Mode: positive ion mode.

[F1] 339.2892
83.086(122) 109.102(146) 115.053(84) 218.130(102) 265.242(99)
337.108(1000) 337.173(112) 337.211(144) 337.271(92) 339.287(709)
The ion is C21H39O3+. This scan alone may not settle the call. Retention time: 7.2 min.

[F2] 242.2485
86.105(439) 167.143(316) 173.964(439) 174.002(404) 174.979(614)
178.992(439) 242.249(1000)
Best ion formula, uncertain: C15H32NO+. This scan alone may not settle the call. Retention time: 7.3 min.

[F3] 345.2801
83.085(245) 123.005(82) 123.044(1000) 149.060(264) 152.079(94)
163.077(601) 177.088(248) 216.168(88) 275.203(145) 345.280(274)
Best ion formula, uncertain: C23H37O2+. Retention time: 7.3 min.
Chance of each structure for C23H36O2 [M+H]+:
  0.08 4-[(11E,14E)-heptadeca-11,14-dienyl]benzene-1,2-diol, CCC=CCC=CCCCCCCCCCCc1ccc(O)c(O)c1
  0.05 4-[(10Z,13Z)-heptadeca-10,13-dienyl]benzene-1,2-diol, CCCC=CCC=CCCCCCCCCCc1ccc(O)c(O)c1
  0.05 4-[(8Z,11Z)-heptadeca-8,11-dienyl]benzene-1,2-diol, CCCCCC=CCC=CCCCCCCCc1ccc(O)c(O)c1
  0.03 5-((8Z,11Z)-heptadeca-8,11-dien-1-yl)resorcinol, CCCCCC=CCC=CCCCCCCCc1cc(O)cc(O)c1
  0.79 something else
Fragment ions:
  83.085: C6H11+
  123.044: C7H7O2+
  149.060: C9H9O2+
  345.280: precursor

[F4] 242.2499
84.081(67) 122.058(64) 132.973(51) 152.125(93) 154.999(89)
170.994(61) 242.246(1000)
Best ion formula, uncertain: C15H32NO+. This scan alone may not settle the call. Retention time: 7.4 min.

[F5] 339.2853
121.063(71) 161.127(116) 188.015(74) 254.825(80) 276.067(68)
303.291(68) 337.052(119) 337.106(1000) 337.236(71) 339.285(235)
Best ion formula, uncertain: C19H40NaO3+. Another ion of the same compound would help confirm this. Some main peaks are unassigned, so the spectrum may be mixed. Retention time: 7.4 min.

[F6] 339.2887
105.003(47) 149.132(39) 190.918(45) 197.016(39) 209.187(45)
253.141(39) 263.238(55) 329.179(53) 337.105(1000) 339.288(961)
Best ion formula, uncertain: C21H39O3+. This scan alone may not settle the call. Retention time: 7.4 min.

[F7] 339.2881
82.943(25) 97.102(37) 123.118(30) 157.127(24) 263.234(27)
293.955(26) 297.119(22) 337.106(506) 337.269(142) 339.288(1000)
Best ion formula, uncertain: C21H39O3+. This scan alone may not settle the call. Retention time: 7.4 min.

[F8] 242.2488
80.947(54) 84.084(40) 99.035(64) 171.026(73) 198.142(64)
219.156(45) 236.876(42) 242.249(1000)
Best ion formula, uncertain: C15H32NO+. This scan alone may not settle the call. Retention time: 7.4 min.

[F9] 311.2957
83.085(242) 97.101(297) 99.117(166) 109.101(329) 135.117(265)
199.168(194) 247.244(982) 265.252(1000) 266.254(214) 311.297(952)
Formula candidates: C20H39O2+ 0.91. Top candidate: [M+H]+ of C20H38O2. Assuming C20H39O2+: assigned ions: 265.252 C18H33O+, 247.244 C18H31+, 199.168 C12H23O2+, 135.117 C10H15+, 109.101 C8H13+, 99.117 C7H15+, 97.101 C7H13+, 83.085 C6H11+. Losses from the precursor: C2H6O to 265.252. Retention time: 7.4 min.

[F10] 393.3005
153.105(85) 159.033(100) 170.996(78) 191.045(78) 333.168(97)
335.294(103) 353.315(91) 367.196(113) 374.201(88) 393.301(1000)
Best ion formula, uncertain: C24H41O4+. This scan alone may not settle the call. Retention time: 7.5 min.

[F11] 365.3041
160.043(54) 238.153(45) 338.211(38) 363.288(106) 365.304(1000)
Best ion formula, uncertain: C23H41O3+. This scan alone may not settle the call. Retention time: 7.5 min.

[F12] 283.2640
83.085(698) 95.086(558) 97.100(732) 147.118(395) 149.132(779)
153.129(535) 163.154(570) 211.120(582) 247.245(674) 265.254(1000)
The ion is C18H35O2+. Retention time: 7.5 min.

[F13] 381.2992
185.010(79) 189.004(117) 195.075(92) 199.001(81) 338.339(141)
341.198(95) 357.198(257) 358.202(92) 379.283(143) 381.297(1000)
Best ion formula, uncertain: C23H41O4+. This scan alone may not settle the call. Retention time: 7.6 min.

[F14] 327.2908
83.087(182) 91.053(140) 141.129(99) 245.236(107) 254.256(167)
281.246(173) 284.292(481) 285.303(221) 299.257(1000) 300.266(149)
Best ion formula, uncertain: C20H39O3+. Retention time: 7.6 min.
Chance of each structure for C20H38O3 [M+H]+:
  0.07 ethyl 8-(3-octyloxiran-2-yl)octanoate, CCCCCCCCC1OC1CCCCCCCC(=O)OCC
  0.93 something else
Fragment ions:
  91.053: C7H7+
  281.246: C18H33O2+
  299.257: C18H35O3+

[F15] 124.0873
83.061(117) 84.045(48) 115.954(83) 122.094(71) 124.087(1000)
The ion is C6H10N3+. This scan alone may not settle the call. Retention time: 7.6 min.

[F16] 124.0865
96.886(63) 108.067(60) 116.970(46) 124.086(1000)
Best ion formula, uncertain: C6H10N3+. Retention time: 7.8 min.

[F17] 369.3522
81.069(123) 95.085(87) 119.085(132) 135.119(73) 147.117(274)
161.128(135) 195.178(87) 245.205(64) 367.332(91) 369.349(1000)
[M+H-H2O]+ of C27H46O; a weak lead is Cholesterol, CC(C)CCCC(C)C1CCC2C3CC=C4CC(O)CCC4(C)C3CCC12C or something close to it. Retention time: 7.8 min.

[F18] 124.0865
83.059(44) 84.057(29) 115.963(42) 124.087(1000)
The ion is C6H10N3+. This scan alone may not settle the call. Retention time: 7.9 min.

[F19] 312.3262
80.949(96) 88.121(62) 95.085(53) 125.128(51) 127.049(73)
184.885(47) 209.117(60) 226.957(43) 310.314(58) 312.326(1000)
Best ion formula, uncertain: C20H42NO+. This scan alone may not settle the call. Retention time: 7.9 min.

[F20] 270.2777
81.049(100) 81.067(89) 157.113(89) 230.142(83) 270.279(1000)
Best ion formula, uncertain: C17H36NO+. This scan alone may not settle the call. Retention time: 7.9 min.

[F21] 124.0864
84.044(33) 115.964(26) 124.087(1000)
The ion is C6H10N3+. This scan alone may not settle the call. Retention time: 8.0 min.

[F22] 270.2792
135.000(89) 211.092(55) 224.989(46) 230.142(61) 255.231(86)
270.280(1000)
Best ion formula, uncertain: C17H36NO+. Retention time: 8.0 min.

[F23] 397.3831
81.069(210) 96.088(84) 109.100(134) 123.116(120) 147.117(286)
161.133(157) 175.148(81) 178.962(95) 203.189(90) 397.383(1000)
Best ion formula, uncertain: C29H49+. Retention time: 8.2 min.

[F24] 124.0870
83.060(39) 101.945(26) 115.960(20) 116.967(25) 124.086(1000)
The ion is C6H10N3+. Retention time: 8.2 min.

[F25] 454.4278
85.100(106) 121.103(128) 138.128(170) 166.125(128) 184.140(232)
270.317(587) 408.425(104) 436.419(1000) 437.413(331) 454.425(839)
Best ion formula, uncertain: C28H56NO3+. Retention time: 8.2 min.

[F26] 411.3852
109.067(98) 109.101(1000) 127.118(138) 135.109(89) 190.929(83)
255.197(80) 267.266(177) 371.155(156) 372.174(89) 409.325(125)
C26H51O3+; most likely C26H50O3 as [M+H]+. No structure assigned. This scan alone may not settle the call. Retention time: 8.2 min.
Fragment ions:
  109.101: C8H13+
  255.197: C15H27O3+
  267.266: C18H35O+

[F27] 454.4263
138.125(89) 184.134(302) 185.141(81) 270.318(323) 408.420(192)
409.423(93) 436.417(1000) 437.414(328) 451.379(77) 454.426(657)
The ion is C28H56NO3+. This scan alone may not settle the call. Retention time: 8.3 min.
Chance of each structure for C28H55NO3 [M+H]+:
  0.12 10-(octadecylamino)-10-oxodecanoic acid, CCCCCCCCCCCCCCCCCCNC(=O)CCCCCCCCC(=O)O
  0.88 something else
Fragment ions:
  184.134: C10H18NO2+
  408.420: C27H54NO+
  436.417: C28H54NO2+
  454.426: precursor

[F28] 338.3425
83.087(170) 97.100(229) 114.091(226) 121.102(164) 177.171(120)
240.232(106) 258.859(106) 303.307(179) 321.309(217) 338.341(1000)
Probably FA 22:1 amide, C22H43NO, as [M+H]+. Retention time: 8.3 min.

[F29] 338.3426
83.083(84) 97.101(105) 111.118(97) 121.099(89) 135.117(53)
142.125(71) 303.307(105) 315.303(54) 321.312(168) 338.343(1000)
C22H44NO+; most likely C22H43NO as [M+H]+. No structure assigned. Retention time: 8.3 min.

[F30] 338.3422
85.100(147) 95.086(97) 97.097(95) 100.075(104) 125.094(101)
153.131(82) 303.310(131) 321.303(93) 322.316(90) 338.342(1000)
Probably FA 22:1 amide, C22H43NO, as [M+H]+. Retention time: 8.3 min.

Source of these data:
Sample origin: Homo sapiens
Acquired on: impact
Extract: ethanol-water (9:1)
Method: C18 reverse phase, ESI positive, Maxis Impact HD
Material: feces
Clinical group: healthy
Time: day 0
Study: Malawi Legume Study
